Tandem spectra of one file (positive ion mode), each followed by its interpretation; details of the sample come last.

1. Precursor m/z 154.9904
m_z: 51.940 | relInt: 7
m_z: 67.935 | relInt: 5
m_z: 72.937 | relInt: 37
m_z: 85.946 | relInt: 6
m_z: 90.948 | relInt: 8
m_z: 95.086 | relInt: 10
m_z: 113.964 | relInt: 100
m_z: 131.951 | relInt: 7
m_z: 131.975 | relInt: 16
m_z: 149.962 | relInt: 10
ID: Likely inorganic or metal-containing ion. RT 117 s.

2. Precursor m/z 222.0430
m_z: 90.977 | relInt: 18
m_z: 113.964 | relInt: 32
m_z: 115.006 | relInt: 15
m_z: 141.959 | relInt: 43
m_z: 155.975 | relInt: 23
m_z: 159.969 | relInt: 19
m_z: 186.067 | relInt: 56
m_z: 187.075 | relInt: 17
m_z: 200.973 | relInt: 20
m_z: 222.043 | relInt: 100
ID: Tentative composition C10H9ClN3O+. RT 127 s.

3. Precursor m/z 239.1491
m_z: 73.029 | relInt: 17 | ann: C3H5O2+
m_z: 84.960 | relInt: 8
m_z: 89.060 | relInt: 100 | ann: C4H9O2+
m_z: 90.976 | relInt: 7
m_z: 133.086 | relInt: 37 | ann: C6H13O3+
m_z: 143.819 | relInt: 6
m_z: 181.083 | relInt: 9
m_z: 216.951 | relInt: 13
m_z: 229.756 | relInt: 7
m_z: 234.961 | relInt: 12
ID: [M+H]+ of C10H22O6; best candidate, uncertain: pentaethylene glycol, OCCOCCOCCOCCOCCO. Class: Organooxygen compounds. RT 133 s.
Structure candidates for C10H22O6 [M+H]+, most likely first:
  pentaethylene glycol, OCCOCCOCCOCCOCCO, p=54%
  not listed, p=46%

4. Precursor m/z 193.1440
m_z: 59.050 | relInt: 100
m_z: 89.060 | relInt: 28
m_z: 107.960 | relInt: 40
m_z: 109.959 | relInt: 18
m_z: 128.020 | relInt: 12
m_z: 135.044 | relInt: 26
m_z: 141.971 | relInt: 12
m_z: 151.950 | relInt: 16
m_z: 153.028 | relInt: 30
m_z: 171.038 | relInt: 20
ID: Tentative composition C9H21O4+. This spectrum alone may not be enough to confirm it. Some main peaks are unassigned, so the spectrum may be mixed. RT 131 s.

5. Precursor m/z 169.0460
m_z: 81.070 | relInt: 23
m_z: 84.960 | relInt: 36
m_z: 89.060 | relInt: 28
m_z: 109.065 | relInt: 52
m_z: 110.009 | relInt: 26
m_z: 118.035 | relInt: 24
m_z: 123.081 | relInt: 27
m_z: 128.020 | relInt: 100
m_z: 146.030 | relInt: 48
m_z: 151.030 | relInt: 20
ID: Formula: undetermined. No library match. RT 114 s.

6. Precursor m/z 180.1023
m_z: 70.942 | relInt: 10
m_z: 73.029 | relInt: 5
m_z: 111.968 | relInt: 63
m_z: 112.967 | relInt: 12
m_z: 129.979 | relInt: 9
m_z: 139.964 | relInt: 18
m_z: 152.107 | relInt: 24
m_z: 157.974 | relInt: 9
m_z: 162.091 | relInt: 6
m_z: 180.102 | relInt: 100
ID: Ion C10H14NO2+, likely [M+H]+ of C10H13NO2; structure open. RT 129 s.

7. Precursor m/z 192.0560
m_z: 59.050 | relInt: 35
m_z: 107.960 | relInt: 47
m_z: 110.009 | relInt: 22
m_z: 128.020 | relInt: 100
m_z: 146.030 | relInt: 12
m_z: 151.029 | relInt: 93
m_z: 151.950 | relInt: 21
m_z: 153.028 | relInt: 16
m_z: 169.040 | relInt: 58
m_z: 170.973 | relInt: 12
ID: Formula: undetermined. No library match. RT 129 s.

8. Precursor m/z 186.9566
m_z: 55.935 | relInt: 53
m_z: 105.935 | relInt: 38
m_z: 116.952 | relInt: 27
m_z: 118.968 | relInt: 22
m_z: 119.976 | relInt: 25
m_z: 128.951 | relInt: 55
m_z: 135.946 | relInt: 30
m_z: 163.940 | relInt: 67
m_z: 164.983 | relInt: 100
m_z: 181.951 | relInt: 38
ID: Likely inorganic or metal-containing ion. RT 119 s.

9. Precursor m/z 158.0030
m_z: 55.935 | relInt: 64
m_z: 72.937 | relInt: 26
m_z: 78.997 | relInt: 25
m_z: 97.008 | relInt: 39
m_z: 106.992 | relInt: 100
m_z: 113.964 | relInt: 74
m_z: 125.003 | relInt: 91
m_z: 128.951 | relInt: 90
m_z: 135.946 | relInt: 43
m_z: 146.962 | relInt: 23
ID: Likely inorganic or metal-containing ion. A better scan would help confirm this. RT 124 s.

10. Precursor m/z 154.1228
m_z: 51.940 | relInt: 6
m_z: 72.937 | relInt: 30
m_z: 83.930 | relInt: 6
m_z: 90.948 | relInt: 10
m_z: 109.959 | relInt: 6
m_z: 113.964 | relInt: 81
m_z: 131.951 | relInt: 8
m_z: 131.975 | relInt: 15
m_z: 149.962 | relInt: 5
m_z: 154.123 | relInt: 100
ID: Likely inorganic or metal-containing ion. RT 112 s.

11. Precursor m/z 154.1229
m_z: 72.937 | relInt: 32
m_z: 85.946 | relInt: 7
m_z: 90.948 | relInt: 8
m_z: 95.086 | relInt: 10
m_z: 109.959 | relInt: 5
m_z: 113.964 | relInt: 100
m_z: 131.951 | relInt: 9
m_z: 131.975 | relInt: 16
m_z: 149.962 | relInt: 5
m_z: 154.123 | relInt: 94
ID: Likely inorganic or metal-containing ion. RT 133 s.

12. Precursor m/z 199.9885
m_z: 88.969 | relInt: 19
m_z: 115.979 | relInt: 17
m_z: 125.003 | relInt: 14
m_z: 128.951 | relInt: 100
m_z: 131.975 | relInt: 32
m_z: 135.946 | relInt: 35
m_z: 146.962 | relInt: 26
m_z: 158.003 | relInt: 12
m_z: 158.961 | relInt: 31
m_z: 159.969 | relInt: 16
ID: Likely inorganic or metal-containing ion. RT 121 s.

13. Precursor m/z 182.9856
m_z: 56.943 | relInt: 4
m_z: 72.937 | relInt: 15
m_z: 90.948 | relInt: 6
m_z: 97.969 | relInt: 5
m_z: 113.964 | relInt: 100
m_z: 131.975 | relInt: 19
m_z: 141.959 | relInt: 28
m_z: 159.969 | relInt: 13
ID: Likely inorganic or metal-containing ion. RT 128 s.

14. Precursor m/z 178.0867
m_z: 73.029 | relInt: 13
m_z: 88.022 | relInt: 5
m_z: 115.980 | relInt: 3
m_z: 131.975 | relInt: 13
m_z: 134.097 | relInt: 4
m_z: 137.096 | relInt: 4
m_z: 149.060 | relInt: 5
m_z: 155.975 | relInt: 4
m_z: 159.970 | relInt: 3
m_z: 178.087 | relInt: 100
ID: Tentative composition C10H12NO2+. A better scan would help confirm this. RT 137 s.

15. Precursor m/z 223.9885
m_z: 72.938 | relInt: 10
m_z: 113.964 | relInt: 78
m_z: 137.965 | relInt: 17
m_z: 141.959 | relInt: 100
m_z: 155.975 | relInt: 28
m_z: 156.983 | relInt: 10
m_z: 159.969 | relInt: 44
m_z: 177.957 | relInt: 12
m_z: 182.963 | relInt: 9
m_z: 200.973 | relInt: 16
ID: Likely inorganic or metal-containing ion. RT 139 s.

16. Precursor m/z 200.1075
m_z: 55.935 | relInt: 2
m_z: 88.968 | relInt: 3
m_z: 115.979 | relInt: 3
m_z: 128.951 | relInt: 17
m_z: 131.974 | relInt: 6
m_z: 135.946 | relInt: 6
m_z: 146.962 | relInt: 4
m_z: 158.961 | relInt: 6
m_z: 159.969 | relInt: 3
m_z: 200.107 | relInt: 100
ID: Likely inorganic or metal-containing ion. RT 117 s.

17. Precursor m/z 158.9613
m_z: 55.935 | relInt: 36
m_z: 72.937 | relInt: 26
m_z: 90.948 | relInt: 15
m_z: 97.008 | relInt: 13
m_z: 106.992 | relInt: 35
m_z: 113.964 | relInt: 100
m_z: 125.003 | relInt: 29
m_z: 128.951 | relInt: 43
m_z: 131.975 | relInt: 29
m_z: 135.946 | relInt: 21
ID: Likely inorganic or metal-containing ion. RT 139 s.

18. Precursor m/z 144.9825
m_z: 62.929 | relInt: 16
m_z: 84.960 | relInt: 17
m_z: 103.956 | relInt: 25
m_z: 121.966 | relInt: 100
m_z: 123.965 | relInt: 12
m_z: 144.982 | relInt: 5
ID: Likely inorganic or metal-containing ion. RT 130 s.

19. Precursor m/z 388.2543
m_z: 89.060 | relInt: 100 | ann: C4H9O2+ (*CCOCCO)
m_z: 133.086 | relInt: 67 | ann: C6H13O3+ (*CCOCCOCCO)
m_z: 177.112 | relInt: 14 | ann: C8H17O4+ (*CCOCCOCCOCCO)
m_z: 265.164 | relInt: 4
m_z: 279.183 | relInt: 4
m_z: 280.876 | relInt: 4
m_z: 371.228 | relInt: 11 | ann: C16H35O9+ loss of NH3
m_z: 372.233 | relInt: 5
ID: Likely Octaethylene glycol, OCCOCCOCCOCCOCCOCCOCCOCCO (C16H34O9, [M+NH4]+). Class: Organooxygen compounds. RT 140 s.
Structure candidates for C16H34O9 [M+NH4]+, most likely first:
  Octaethylene glycol, OCCOCCOCCOCCOCCOCCOCCOCCO, p=88%
  not listed, p=12%

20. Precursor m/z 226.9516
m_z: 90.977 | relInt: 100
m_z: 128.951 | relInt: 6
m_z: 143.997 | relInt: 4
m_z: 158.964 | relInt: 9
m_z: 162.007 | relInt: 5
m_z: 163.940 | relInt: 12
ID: Likely inorganic or metal-containing ion. RT 124 s.

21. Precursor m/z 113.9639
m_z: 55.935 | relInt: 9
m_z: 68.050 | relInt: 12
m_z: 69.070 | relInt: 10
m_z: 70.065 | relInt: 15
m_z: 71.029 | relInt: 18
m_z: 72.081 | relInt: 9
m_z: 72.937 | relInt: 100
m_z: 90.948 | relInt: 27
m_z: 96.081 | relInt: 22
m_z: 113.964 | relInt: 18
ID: Reads as iron adduct ion (FeC2H4NO+). RT 130 s.

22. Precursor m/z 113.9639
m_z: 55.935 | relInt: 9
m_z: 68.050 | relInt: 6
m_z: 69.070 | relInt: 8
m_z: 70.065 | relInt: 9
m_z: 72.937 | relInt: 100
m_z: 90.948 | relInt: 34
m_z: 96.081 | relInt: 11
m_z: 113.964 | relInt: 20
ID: Reads as iron adduct ion (FeC2H4NO+). RT 106 s.

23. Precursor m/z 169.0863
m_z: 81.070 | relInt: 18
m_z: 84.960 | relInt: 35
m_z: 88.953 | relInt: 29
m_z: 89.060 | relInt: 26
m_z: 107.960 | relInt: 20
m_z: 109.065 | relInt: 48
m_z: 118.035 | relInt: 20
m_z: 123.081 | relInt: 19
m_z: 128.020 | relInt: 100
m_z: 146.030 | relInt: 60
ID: Ion C9H13O3+, likely [M+H]+ of C9H12O3; structure open. Some main peaks are unassigned, so the spectrum may be mixed. RT 120 s.

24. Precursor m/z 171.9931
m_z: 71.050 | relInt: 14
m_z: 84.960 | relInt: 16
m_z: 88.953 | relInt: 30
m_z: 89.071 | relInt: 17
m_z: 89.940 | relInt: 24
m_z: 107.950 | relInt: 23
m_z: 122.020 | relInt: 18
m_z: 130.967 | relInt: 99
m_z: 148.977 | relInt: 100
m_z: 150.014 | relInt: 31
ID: Likely inorganic or metal-containing ion. RT 132 s.

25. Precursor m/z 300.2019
m_z: 67.906 | relInt: 5
m_z: 75.989 | relInt: 6
m_z: 89.060 | relInt: 100 | ann: C4H9O2+
m_z: 133.086 | relInt: 63 | ann: C6H13O3+
m_z: 137.987 | relInt: 6
m_z: 177.112 | relInt: 12
m_z: 276.874 | relInt: 6
m_z: 283.176 | relInt: 17 | ann: C12H27O7+ loss of NH3
ID: [M+NH4]+ of C12H26O7; best candidate, uncertain: Hexaethylene glycol, OCCOCCOCCOCCOCCOCCO. Class: Organooxygen compounds. RT 127 s.
Structure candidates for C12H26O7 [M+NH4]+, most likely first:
  Hexaethylene glycol, OCCOCCOCCOCCOCCOCCO, p=67%
  not listed, p=33%

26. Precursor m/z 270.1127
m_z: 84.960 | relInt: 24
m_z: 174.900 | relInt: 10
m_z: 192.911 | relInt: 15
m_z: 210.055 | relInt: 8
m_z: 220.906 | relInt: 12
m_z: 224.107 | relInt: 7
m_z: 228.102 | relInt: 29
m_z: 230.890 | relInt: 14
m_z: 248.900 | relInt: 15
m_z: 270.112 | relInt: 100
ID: Tentative composition C16H16NO3+. RT 130 s.

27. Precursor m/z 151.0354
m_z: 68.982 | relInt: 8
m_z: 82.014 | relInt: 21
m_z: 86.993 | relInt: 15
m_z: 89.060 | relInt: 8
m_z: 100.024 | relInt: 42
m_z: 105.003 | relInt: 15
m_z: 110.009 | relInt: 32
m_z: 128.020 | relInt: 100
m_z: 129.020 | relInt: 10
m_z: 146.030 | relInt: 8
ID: Reads as magnesium adduct ion (MgC5H7N2O2+). RT 120 s.

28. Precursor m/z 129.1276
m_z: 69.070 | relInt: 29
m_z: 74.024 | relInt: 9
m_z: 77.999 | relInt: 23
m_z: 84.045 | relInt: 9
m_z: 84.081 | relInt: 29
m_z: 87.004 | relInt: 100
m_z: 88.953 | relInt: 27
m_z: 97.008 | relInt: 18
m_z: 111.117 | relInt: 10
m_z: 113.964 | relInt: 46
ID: Formula: undetermined. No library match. RT 135 s.

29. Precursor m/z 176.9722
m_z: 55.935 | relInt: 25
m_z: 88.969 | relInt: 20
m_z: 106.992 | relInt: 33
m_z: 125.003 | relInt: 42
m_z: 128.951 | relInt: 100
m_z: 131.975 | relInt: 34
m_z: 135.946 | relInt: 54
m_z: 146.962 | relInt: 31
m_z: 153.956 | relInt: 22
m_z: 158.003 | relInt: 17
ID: Likely inorganic or metal-containing ion. RT 116 s.

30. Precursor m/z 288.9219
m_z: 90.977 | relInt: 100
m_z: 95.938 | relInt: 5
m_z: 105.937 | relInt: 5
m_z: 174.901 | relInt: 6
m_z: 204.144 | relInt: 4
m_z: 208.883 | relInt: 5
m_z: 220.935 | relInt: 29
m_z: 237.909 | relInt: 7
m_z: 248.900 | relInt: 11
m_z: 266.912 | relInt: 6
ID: Likely inorganic or metal-containing ion. RT 113 s.

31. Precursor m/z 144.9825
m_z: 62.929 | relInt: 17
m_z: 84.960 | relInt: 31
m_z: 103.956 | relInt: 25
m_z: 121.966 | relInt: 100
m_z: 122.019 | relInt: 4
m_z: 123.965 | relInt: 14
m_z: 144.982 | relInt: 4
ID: Likely inorganic or metal-containing ion. RT 110 s.

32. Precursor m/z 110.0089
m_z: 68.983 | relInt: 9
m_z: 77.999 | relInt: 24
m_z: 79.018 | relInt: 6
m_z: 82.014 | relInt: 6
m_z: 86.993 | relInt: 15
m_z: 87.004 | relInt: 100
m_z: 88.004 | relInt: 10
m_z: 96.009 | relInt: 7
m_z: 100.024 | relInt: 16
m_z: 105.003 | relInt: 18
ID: Reads as magnesium adduct ion (MgC3H4NO2+). RT 125 s.

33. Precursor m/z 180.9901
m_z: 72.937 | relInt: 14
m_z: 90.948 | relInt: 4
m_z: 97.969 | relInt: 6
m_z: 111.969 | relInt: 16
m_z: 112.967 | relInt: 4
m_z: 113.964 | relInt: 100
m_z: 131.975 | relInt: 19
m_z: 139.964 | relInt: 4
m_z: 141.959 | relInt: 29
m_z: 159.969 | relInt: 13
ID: Likely inorganic or metal-containing ion. RT 135 s.

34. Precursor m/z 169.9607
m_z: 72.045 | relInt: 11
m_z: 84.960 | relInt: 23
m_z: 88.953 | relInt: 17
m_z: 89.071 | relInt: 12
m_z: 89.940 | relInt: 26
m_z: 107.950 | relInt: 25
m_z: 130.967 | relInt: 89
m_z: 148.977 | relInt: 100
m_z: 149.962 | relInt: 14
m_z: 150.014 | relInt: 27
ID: Likely inorganic or metal-containing ion. RT 108 s.

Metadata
MS platform: Q Exactive
Study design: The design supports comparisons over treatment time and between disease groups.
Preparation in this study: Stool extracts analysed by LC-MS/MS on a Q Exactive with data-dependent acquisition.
This injection: run type: pooled QC
Dataset: Untargeted Metabolomics Samples UCSD
Tags: untargeted metabolomics, LCMS
